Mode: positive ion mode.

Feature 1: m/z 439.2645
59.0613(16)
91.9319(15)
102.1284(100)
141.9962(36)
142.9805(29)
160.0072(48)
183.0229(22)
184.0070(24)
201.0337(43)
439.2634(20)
Candidate ion formulas, none certain: C23H39N2O4S+ 0.10. By mass alone: 102.1284 C6H16N+, 59.0613 C2H7N2+. It comes off at 392 s.

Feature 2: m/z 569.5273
59.0613(100) [C2H7N2+]
88.1128(11) [C5H14N+]
89.0602(11)
91.9313(14)
102.1281(3)
133.0859(4)
157.0385(2)
371.2285(5)
418.0643(3)
485.6626(3)
Ion formula probably C34H69N2O4+. This ion alone may not settle the call. It comes off at 392 s.

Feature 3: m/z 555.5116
59.0613(100) [C2H7N2+]
73.0294(3)
88.1126(14) [C5H14N+]
89.0603(15)
91.9319(9)
102.1276(3)
133.0863(4)
214.9679(3)
232.2527(3)
445.8951(3)
Ion formula probably C33H67N2O4+. This ion alone may not settle the call. It comes off at 392 s.

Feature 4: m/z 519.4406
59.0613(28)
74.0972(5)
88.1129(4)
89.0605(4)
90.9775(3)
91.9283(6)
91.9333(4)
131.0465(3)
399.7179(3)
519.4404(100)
The ion is C31H60NaO4+. This ion alone may not settle the call. It comes off at 393 s.

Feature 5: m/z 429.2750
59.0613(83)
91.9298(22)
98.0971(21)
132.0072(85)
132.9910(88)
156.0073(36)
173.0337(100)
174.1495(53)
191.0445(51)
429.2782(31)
By mass alone: 98.0971 C6H12N+, 59.0613 C2H7N2+. It comes off at 394 s.

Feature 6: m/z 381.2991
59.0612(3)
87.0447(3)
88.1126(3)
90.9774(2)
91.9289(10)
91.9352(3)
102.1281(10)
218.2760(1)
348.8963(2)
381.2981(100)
Ion formula probably C21H42NaO4+. A better scan would help confirm this. It comes off at 394 s.

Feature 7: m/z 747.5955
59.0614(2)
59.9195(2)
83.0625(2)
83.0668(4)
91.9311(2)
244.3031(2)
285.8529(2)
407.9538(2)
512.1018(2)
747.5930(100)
Ion formula probably C42H84O8P+. A better scan would help confirm this. It comes off at 396 s.

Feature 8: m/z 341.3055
57.0709(26) [C4H9+]
69.0708(8) [C5H9+]
71.0864(27) [C5H11+]
81.0707(11) [C6H9+]
83.0865(8) [C6H11+]
85.1020(15) [C6H13+]
95.0863(13) [C7H11+]
97.1019(8) [C7H13+]
301.1418(66)
341.3059(100) [precursor]
Ion formula probably C21H41O3+. It comes off at 397 s.

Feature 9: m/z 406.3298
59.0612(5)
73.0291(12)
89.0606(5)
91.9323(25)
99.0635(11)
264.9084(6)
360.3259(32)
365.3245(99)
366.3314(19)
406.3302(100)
Losses from the precursor: CH2O2 to 360.3259. By mass alone: 73.0291 C3H5O2+. It comes off at 398 s.

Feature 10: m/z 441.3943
57.0708(88) [C4H9+]
59.0613(100)
71.0864(94) [C5H11+]
85.1020(54) [C6H13+]
91.9304(26)
101.0605(72) [C5H9O2+]
111.0445(56) [C6H7O2+]
129.0552(88) [C6H9O3+]
147.0654(64) [C6H11O4+]
381.2982(68)
Ion C27H53O4+, likely [M+H]+ of C27H52O4; structure open. Likely class: Fatty Acyls. It comes off at 398 s.
Structure candidates for C27H52O4 [M+H]+, most likely first: CCCCCCCCCCCCCOC(=O)CCCCC(=O)OCCCCCCCC (in silico) 0.14; not listed 0.86

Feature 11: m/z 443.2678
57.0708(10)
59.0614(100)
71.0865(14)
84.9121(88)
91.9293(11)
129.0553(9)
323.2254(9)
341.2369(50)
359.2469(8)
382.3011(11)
By mass alone: 71.0865 C5H11+, 59.0614 C2H7N2+, 57.0708 C4H9+. It comes off at 399 s.

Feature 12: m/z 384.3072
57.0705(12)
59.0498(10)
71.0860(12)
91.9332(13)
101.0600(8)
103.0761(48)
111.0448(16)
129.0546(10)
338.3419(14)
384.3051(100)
By mass alone: 71.0860 C5H11+, 59.0498 C3H7O+, 57.0705 C4H9+. It comes off at 399 s.

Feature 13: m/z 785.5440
59.0614(59) [C2H7N2+]
86.0972(16) [C5H12N+]
91.9319(7)
125.0003(7) [C2H6O4P+]
161.0303(30)
184.0740(100) [C5H15NO4P+]
361.2809(7)
399.2991(7) [C18H44N2O5P+]
427.2930(7)
785.5510(56) [precursor]
Ion formula probably C42H78N2O9P+. A better scan would help confirm this. It comes off at 399 s.

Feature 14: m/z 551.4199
91.9303(8)
104.1080(6) [C5H14NO+]
184.0743(9) [C5H15NO4P+]
260.9007(2)
363.7978(2)
443.3515(6)
505.4071(2)
523.4248(24) [C27H60N2O5P+ (CO lost)]
524.4258(2)
551.4202(100) [precursor]
Ion formula probably C28H60N2O6P+. It comes off at 400 s.
Structure candidates for C28H59N2O6P [M+H]+, most likely first: CCCCCCCCCCCCCCCCCC(=O)NCC(COP(=O)([O-])OCC[N+](C)(C)C)OCC 0.16; not listed 0.84

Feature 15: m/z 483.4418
57.0708(85) [C4H9+]
71.0864(85) [C5H11+]
85.1020(73) [C6H13+]
101.0602(52) [C5H9O2+]
111.0445(43) [C6H7O2+]
129.0549(46) [C6H9O3+]
147.0652(34) [C6H11O4+]
341.2373(100)
359.2469(35)
443.2694(71)
Ion C30H59O4+, likely [M+H]+ of C30H58O4; structure open. Likely class: Fatty Acyls. It comes off at 401 s.
Structure candidates for C30H58O4 [M+H]+, most likely first: bis(10-methylundecyl) hexanedioate, CC(C)CCCCCCCCCOC(=O)CCCCC(=O)OCCCCCCCCCC(C)C 0.17; didodecyl hexanedioate, CCCCCCCCCCCCOC(=O)CCCCC(=O)OCCCCCCCCCCCC 0.15; bis(2-ethyldecyl) hexanedioate, CCCCCCCCC(CC)COC(=O)CCCCC(=O)OCC(CC)CCCCCCCC 0.05; bis(2-butyloctyl) hexanedioate, CCCCCCC(CCCC)COC(=O)CCCCC(=O)OCC(CCCC)CCCCCC 0.04; not listed 0.59

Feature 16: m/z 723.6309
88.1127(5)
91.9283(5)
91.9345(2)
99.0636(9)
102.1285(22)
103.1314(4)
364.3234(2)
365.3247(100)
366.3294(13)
By mass alone: 102.1285 C6H16N+, 88.1127 C5H14N+. It comes off at 402 s.

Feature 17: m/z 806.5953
60.0816(5) [C3H10N+]
64.9783(11)
86.0972(19) [C5H12N+]
91.9318(6)
125.0003(9) [C2H6O4P+]
184.0738(100) [C5H15NO4P+]
185.0771(2)
756.5494(5)
774.5639(4) [C42H81NO9P+ (CH4O lost)]
Tentatively the lipid PC 35:1;O2 (C43H84NO10P, [M+H]+). It comes off at 402 s.

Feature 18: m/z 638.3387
57.0708(25) [C4H9+]
223.0522(82)
271.2059(19) [C19H27O+]
279.1151(32)
335.1774(15)
453.1240(30) [C21H27O7P2+ (C12H27N lost)]
509.1867(46) [C25H35O7P2+ (C8H19N lost)]
565.2494(26) [C29H43O7P2+ (C4H11N lost)]
621.3118(100) [C33H51O7P2+ (NH3 lost)]
622.3141(25)
Tentatively CC(C)(C)c1ccc(OP2OCC3(CO2)COP(=O)(Oc2ccc(C(C)(C)C)cc2C(C)(C)C)OC3)c(C(C)(C)C)c1 (C33H50O7P2, [M+NH4]+). It comes off at 403 s.
Structure candidates for C33H50O7P2 [M+NH4]+, most likely first: CC(C)(C)c1ccc(OP2OCC3(CO2)COP(=O)(Oc2ccc(C(C)(C)C)cc2C(C)(C)C)OC3)c(C(C)(C)C)c1 0.55; not listed 0.45

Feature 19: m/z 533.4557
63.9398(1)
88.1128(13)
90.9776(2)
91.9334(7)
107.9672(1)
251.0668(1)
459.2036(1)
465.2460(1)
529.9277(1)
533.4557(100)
The ion is C32H62NaO4+. This ion alone may not settle the call. It comes off at 403 s.

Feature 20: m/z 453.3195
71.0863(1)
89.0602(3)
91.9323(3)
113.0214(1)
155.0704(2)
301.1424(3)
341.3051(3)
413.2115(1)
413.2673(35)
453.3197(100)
Ion formula probably C24H46NaO6+. A better scan would help confirm this. It comes off at 404 s.

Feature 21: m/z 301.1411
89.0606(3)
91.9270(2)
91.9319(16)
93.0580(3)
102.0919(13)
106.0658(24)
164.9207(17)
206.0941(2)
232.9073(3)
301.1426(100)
By mass alone: 106.0658 C7H8N+, 89.0606 C4H9O2+. It comes off at 404 s.

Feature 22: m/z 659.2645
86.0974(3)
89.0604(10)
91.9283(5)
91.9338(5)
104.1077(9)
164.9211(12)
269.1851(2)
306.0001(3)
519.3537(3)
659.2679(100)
By mass alone: 104.1077 C5H14NO+, 89.0604 C4H9O2+, 86.0974 C5H12N+. It comes off at 405 s.

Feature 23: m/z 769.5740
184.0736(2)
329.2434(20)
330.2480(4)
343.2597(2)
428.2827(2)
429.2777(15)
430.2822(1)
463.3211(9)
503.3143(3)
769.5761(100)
Ion formula probably C42H83NaO8P+. This ion alone may not settle the call. It comes off at 406 s.

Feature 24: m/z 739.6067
86.0970(3)
116.1439(8)
117.1474(3)
118.1233(30)
119.1269(4)
381.2983(100) [C21H42NaO4+]
382.3018(14)
Ion formula probably C42H84NaO8+. It comes off at 407 s.

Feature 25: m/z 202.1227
84.9118(1)
102.0920(1)
145.0889(1)
173.0841(2)
174.0918(41) [C11H12NO+ (C2H4 lost)]
175.0952(4)
202.1231(100) [precursor]
Tentatively 6-ethoxy-2,4-dimethylquinoline, CCOc1ccc2nc(C)cc(C)c2c1 (C13H15NO, [M+H]+). It comes off at 407 s.
Structure candidates for C13H15NO [M+H]+, most likely first: 6-ethoxy-2,4-dimethylquinoline, CCOc1ccc2nc(C)cc(C)c2c1 0.66; not listed 0.34

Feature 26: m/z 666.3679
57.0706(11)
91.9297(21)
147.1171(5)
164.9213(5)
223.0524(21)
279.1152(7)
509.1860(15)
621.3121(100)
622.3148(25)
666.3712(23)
Losses from the precursor: C2H7N to 621.3121. By mass alone: 57.0706 C4H9+. It comes off at 407 s.

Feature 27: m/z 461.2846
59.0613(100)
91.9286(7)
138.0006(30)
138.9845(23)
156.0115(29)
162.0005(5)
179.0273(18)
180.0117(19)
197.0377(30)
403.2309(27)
Candidate ion formulas, none certain: C26H41N2O3S+ 0.26. By mass alone: 59.0613 C2H7N2+. It comes off at 408 s.

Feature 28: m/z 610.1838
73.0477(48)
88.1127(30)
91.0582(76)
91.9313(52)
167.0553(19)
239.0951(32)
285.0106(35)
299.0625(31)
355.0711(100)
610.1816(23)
Reads as siloxane background ion. It comes off at 410 s.

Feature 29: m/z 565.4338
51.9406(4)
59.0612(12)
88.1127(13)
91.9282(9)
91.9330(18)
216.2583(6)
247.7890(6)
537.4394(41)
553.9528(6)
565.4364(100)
Losses from the precursor: CO to 537.4394. By mass alone: 88.1127 C5H14N+, 59.0612 C2H7N2+. It comes off at 411 s.

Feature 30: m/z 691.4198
75.9581(7)
78.9440(8)
91.9331(45)
95.1248(8)
194.1479(9)
222.0497(8)
255.7589(8)
301.1418(53) [C16H22NaO4+]
413.2678(100)
414.2709(16)
Ion C40H60NaO8+, likely [M+Na]+ of C40H60O8; structure open. A better scan would help confirm this. It comes off at 414 s.
Structure candidates for C40H60O8 [M+Na]+, most likely first: CCC(C)C(=O)c1c(O)c(CC=C(C)C)c(O)c(C(CCCCC(C)C)c2c(O)c(CC=C(C)C)c(O)c(C(O)C(C)CC)c2O)c1O (in silico) 0.13; not listed 0.87

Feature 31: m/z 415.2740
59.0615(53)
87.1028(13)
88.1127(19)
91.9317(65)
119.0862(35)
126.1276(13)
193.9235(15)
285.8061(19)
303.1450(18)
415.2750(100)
By mass alone: 126.1276 C8H16N+, 119.0862 C9H11+, 88.1127 C5H14N+, 59.0615 C2H7N2+. It comes off at 418 s.

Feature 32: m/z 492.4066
59.0613(24)
60.0816(4)
88.1130(13) [C5H14N+]
90.9771(3)
91.9333(2)
102.1284(100) [C6H16N+]
103.1317(3)
288.9237(2)
492.4107(2) [precursor]
Ion formula probably C30H54NO4+. It comes off at 418 s.

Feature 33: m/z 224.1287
79.0552(14) [C6H7+ (C6H11NO3 lost)]
93.0707(51) [C7H9+ (C5H9NO3 lost)]
102.1284(37)
121.0651(24) [C8H9O+ (C4H9NO2 lost)]
138.0011(19)
138.9850(17)
149.0237(16)
156.0113(27)
165.0549(47) [C9H9O3+ (C3H9N lost)]
224.1288(100) [precursor]
Ion formula probably C12H18NO3+. It comes off at 420 s.

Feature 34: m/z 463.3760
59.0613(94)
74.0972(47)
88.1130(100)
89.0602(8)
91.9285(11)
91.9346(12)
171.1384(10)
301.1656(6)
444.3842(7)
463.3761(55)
The ion is C27H52NaO4+. This ion alone may not settle the call. Some main peaks are unassigned, so the spectrum may be mixed. It comes off at 428 s.

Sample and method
Organism or sample type: Homo sapiens
Acquired on: Q-Exactive
Preparation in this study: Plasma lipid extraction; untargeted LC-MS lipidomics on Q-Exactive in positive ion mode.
Clinical group: normal control
Method: positive mode LC-MS, Q-Exactive
Material: plasma
Dataset: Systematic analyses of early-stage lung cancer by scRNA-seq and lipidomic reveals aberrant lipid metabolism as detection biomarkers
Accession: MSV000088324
